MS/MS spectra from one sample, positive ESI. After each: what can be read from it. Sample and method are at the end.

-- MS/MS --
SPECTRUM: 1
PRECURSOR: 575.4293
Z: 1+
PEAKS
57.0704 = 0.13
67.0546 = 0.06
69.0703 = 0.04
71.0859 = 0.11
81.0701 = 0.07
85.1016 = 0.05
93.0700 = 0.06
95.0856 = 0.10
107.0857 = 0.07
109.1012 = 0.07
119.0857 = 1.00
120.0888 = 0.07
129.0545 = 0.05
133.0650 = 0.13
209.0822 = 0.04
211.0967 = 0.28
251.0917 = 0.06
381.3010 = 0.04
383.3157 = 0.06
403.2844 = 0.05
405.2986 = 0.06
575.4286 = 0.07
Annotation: Ion formula probably C33H60NaO6+. Observed at 372 s.

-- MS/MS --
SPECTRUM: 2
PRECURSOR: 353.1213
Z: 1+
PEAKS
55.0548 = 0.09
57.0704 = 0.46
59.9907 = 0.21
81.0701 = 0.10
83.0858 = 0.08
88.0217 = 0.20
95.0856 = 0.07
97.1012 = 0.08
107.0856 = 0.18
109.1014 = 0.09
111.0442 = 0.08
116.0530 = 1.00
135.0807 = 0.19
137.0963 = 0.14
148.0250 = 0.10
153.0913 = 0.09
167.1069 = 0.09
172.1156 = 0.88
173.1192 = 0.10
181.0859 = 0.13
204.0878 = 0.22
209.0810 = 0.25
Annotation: Small ions: 167.1069 C10H15O2+, 153.0913 C9H13O2+, 137.0963 C9H13O+, 135.0807 C9H11O+, 107.0856 C8H11+, 81.0701 C6H9+, 57.0704 C4H9+, 55.0548 C4H7+. No confident formula. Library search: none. Observed at 375 s.

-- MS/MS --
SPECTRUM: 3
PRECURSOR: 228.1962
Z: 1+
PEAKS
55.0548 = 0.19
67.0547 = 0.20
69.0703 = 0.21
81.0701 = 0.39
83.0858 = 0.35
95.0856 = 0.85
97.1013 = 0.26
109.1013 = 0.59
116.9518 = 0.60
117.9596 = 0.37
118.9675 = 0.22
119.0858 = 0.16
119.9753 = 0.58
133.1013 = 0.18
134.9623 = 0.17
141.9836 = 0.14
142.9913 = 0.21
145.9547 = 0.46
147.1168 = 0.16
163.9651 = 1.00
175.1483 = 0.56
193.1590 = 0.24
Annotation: Losses from the precursor: H2O + NH3 to 193.1590. Composition C13H26NO2+; not identified further. (p = 0.99). Observed at 380 s.

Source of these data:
Source: Mus musculus
MS platform: Q Exactive
Preparation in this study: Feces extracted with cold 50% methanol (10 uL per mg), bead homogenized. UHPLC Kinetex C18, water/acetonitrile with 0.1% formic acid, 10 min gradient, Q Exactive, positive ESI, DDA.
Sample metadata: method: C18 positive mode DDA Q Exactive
Study: Maternal Infant Mouse Antibiotics
Keywords: antibiotics, milk
Repository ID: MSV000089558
